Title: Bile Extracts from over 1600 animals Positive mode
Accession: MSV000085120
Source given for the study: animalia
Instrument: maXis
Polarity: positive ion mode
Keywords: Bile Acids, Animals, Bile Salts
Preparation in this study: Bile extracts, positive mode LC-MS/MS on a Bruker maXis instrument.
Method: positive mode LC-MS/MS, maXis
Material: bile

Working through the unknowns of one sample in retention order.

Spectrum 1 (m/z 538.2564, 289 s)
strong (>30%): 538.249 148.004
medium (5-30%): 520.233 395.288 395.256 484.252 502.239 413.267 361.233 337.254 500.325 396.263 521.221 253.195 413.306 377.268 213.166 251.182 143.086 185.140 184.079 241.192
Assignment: Neutral losses: 2 H2O to 502.239. Fragments with one fitting formula: 143.086 C11H11+.

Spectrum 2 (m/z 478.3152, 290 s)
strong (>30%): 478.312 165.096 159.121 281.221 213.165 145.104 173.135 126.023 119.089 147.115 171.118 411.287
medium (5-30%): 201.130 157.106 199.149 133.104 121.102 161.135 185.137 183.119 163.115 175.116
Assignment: Fragments with one fitting formula: 171.118 C13H15+, 121.102 C9H13+.

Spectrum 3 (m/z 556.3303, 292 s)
strong (>30%): 502.298 [C29H44NO4S+] 475.339 [C29H47O5+] 377.281 267.209 349.285 457.326 503.294
medium (5-30%): 554.245 476.342 279.210 [C21H27+] 253.195 [C19H25+] 251.180 [C19H23+] 145.104 [C8H17S+] 504.300 321.257 159.118 [C12H15+] 225.163 [C17H21+] 378.282 213.165 [C16H21+] 241.194 [C18H25+] 157.102 [C12H13+] 239.179 [C18H23+]
Assignment: Likely formula C29H49NO7S ([M+H]+, ion C29H50NO7S+). Class: Steroids and steroid derivatives. (p = 0.73).
Possible structures for C29H49NO7S [M+H]+ (probability): CC(=CCCC(C)C1CCC2C3C(O)CC4CC(O)CCC4(C)C3CC(O)C12C)C(=O)NCCS(=O)(=O)O (in silico) 0.12 | not listed 0.88

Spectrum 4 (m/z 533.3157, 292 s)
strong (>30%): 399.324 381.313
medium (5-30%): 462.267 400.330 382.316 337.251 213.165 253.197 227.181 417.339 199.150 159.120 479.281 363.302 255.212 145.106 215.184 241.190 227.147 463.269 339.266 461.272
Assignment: Composition C27H49O8S+; not identified further. Much of the strong signal is not assigned to this ion.

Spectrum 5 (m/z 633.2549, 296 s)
strong (>30%): 299.138 [C17H19N2O3+]
medium (5-30%): 633.256 [precursor] 300.142 427.150 429.163 255.113 [C15H15N2O2+] 301.117 327.134 [C18H19N2O4+] 205.099 [C11H13N2O2+] 286.130 [C13H20NO6+] 317.113 [C16H17N2O5+] 285.122 190.089
weak (<5%): 271.106 326.126 [C15H20NO7+] 399.156 315.134 283.110 273.124 284.117 411.155 328.141
Assignment: Tentative composition C33H37N4O9+. (p = 0.66)

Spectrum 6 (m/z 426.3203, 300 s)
strong (>30%): 355.263 [C24H35O2+]
medium (5-30%): 356.263 245.153 159.119 213.161 145.102 [C11H13+] 199.150 227.144 [C16H19O+] 373.273 [C24H37O3+] 185.136 254.199 227.177 261.183 247.170 319.242 133.103 161.134 [C12H17+] 337.254 [C24H33O+] 357.263 [C20H37O5+] 211.151
weak (<5%): 241.197 173.128
Assignment: [M+NH4]+ of C24H40O5; a weak lead is cholic acid, CC(CCC(=O)O)C1CCC2C3C(O)CC4CC(O)CCC4(C)C3CC(O)C12C or something close to it. Class: Steroids and steroid derivatives. This scan alone may not settle the call. (p = 0.70).
Possible structures for C24H40O5 [M+NH4]+ (probability): cholic acid, CC(CCC(=O)O)C1CCC2C3C(O)CC4CC(O)CCC4(C)C3CC(O)C12C 0.20 | 1beta,3alpha,7alpha-Trihydroxy-5beta-cholan-24-oic Acid, CC(CCC(=O)O)C1CCC2C3C(O)CC4CC(O)CC(O)C4(C)C3CCC12C 0.05 | avicholic acid, CC(CCC(=O)O)C1C(O)CC2C3C(O)CC4CC(O)CCC4(C)C3CCC21C 0.03 | not listed 0.72

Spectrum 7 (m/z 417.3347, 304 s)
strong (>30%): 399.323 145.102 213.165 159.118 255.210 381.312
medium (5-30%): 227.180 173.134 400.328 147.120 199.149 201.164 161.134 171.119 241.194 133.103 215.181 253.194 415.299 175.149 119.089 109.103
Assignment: Likely formula C27H48O5 ([M+H-2H2O]+, ion C27H45O3+).

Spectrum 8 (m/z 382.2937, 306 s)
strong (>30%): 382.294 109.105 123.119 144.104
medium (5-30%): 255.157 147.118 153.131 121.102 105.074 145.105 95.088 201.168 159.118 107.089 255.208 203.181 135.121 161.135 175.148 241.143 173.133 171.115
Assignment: Tentative composition C22H40NO4+.

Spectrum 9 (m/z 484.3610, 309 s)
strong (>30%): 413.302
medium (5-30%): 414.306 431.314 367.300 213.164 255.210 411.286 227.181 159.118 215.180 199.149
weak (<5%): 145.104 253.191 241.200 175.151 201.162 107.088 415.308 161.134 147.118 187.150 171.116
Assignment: Composition C27H50NO6+; not identified further. This scan alone may not settle the call.

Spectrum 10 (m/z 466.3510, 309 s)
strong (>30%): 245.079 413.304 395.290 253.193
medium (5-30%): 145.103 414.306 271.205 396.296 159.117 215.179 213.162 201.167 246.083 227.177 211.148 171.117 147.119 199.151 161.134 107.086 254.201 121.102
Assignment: Fragments with one fitting formula: 159.117 C12H15+, 121.102 C9H13+, 107.086 C8H11+.

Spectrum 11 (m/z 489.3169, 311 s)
strong (>30%): 489.316 [precursor] 471.307 [C27H44NaO5+] 427.313
medium (5-30%): 472.309 445.331 [C26H46NaO4+] 428.323 443.313 [C26H44NaO4+] 469.284 487.274 425.288 470.289 414.309 159.118 [C12H15+]
weak (<5%): 428.284 245.077 [C12H14NaO4+] 145.100 [C11H13+] 199.145 472.247 413.301 [C25H42NaO3+] 109.105 165.093 173.137
Assignment: Likely formula C27H46O6 ([M+Na]+, ion C27H46NaO6+). (p = 0.94).
Possible structures for C27H46O6 [M+Na]+ (probability): CC(CCC(O)C(C)C(=O)O)C1CCC2C3C(O)CC4CC(O)CCC4(C)C3CC(O)C12C 0.07 | CC(CCCC(C)(O)C(=O)O)C1CCC2C3C(O)CC4CC(O)CCC4(C)C3CC(O)C12C 0.05 | not listed 0.88

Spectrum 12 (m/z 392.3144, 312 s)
strong (>30%): 356.295 [C24H38NO+] 339.269 [C24H35O+] 321.259 [C24H33+] 215.181 [C16H23+] 229.160 147.118 [C11H15+] 149.135 177.130 173.137 161.137 201.166 [C15H21+] 199.147 [C15H19+] 133.102 [C10H13+] 175.149 [C13H19+] 145.100
medium (5-30%): 159.119 187.153 213.164 [C16H21+] 203.146 107.088 227.180 211.150
Assignment: [M+H]+ of C24H41NO3; a weak lead is CC(CCC(N)=O)C1CCC2C3CCC4CC(O)CCC4(C)C3CC(O)C12C or something close to it. Class: Steroids and steroid derivatives. (p = 0.52).
Possible structures for C24H41NO3 [M+H]+ (probability): CC(CCC(N)=O)C1CCC2C3CCC4CC(O)CCC4(C)C3CC(O)C12C 0.38 | CC(CCC(N)=O)C1CCC2C3C(O)CC4CC(O)CCC4(C)C3CCC12C 0.11 | not listed 0.51

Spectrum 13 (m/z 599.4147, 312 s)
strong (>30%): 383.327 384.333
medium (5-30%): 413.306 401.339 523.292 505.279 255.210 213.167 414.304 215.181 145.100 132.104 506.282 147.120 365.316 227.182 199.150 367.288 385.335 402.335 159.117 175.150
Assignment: Likely formula C33H58O9 ([M+H]+, ion C33H59O9+). Much of the strong signal is not assigned to this ion.

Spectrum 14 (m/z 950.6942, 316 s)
strong (>30%): 431.316 [C27H43O4+] 413.303 [C27H41O3+] 484.362 414.306
medium (5-30%): 432.316 485.366 489.316 [C36H41O+] 464.276 415.316 486.362 [C30H48NO4+]
weak (<5%): 449.338 431.220 411.293 445.294 433.320 484.257 482.290 482.354 449.305 560.263 465.266 430.305
Assignment: Likely formula C27H46O6 ([2M+NH4]+, ion C54H96NO12+). This ion alone may not settle the call. (p = 0.89)

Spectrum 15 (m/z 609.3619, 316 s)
strong (>30%): 555.327 383.331 [C27H43O+] 573.341 [C33H49O8+] 417.334 [C27H45O3+] 556.331 395.294 [C27H39O2+]
medium (5-30%): 397.310 [C27H41O2+] 213.165 [C16H21+] 379.304 [C20H43O6+] 537.319 [C33H45O6+] 559.363 227.179 [C17H23+] 553.308 253.195 [C19H25+] 141.019 [C6H5O4+] 571.321 145.104 574.335 241.195 [C18H25+] 401.336 255.210 [C19H27+] 377.281
Assignment: Tentative composition C33H53O10+. (p = 0.80)

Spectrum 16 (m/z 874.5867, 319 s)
strong (>30%): 466.296
medium (5-30%): 467.300 341.283 [C24H37O+] 126.024 431.313 413.302 468.296 323.274 [C24H35+] 484.363
weak (<5%): 342.284 484.316 414.308
Assignment: Likely formula C50H83NO9S ([M+H]+, ion C50H84NO9S+). (p = 0.74)

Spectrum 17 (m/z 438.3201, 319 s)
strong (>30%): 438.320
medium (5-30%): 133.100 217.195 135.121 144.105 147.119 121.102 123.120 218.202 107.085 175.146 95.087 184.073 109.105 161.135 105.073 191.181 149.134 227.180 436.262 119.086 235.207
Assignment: Fragments with one fitting formula: 149.134 C11H17+, 121.102 C9H13+, 119.086 C9H11+.

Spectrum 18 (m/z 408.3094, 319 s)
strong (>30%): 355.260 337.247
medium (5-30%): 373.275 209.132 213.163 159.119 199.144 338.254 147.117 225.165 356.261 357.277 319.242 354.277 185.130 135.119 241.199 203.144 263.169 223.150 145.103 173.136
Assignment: Likely formula C24H38O4 ([M+NH4]+, ion C24H42NO4+).

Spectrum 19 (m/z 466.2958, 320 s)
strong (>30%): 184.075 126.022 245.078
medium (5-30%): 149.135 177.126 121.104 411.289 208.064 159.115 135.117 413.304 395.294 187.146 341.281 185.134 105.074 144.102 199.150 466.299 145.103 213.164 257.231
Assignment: Fragments with one fitting formula: 135.117 C10H15+.

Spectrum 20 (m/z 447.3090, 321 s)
strong (>30%): 411.288 [C27H39O3+] 393.277 [C27H37O2+] 268.181 241.158 [C17H21O+] 267.173 145.102 [C11H13+] 269.190 [C19H25O+] 412.291
medium (5-30%): 365.286 [C26H37O+] 227.145 [C16H19O+] 253.156 413.299 183.118 [C14H15+] 213.128 [C15H17O+] 143.088 159.117 [C12H15+] 173.100 394.282 171.118 [C13H15+] 185.132 [C14H17+] 173.133 [C13H17+] 133.104
Assignment: [M+H]+ of C27H42O5; a weak lead is 7alpha,12alpha-dihydroxy-3-oxocholest-4-en-27-oic acid, CC(CCCC(C)C1CCC2C3C(O)CC4=CC(=O)CCC4(C)C3CC(O)C12C)C(=O)O or something close to it. Class: Steroids and steroid derivatives. (p = 0.52).
Possible structures for C27H42O5 [M+H]+ (probability): 7alpha,12alpha-dihydroxy-3-oxocholest-4-en-27-oic acid, CC(CCCC(C)C1CCC2C3C(O)CC4=CC(=O)CCC4(C)C3CC(O)C12C)C(=O)O 0.48 | CC(CCC(=O)C(C)(C)O)C1CCC2C3C(O)CC4=CC(=O)CCC4(C)C3CC(O)C12C 0.05 | not listed 0.47

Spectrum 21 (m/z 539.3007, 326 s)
strong (>30%): 459.342 [C27H48NaO4+] 441.333 [C27H46NaO3+] 460.348
medium (5-30%): 442.335 165.093 [C10H13O2+] 184.074 477.350
weak (<5%): 461.349 148.003 506.333 381.316 465.290 201.165
Assignment: Likely formula C27H48O7S ([M+Na]+, ion C27H48NaO7S+). (p = 0.85)

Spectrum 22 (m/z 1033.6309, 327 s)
strong (>30%): 463.283 [C30H39O4+] 481.296 462.264 383.327 482.294
medium (5-30%): 480.272 464.288 401.340 [C27H45O2+] 184.076 561.281 384.335 498.289 441.333 459.346 [C29H47O4+] 465.284 337.255 518.314 483.302 499.295 516.297 365.318 [C27H41+] 402.342
Assignment: Likely formula C27H48O7S ([2M+H]+, ion C54H97O14S2+). This ion alone may not settle the call. (p = 0.82)
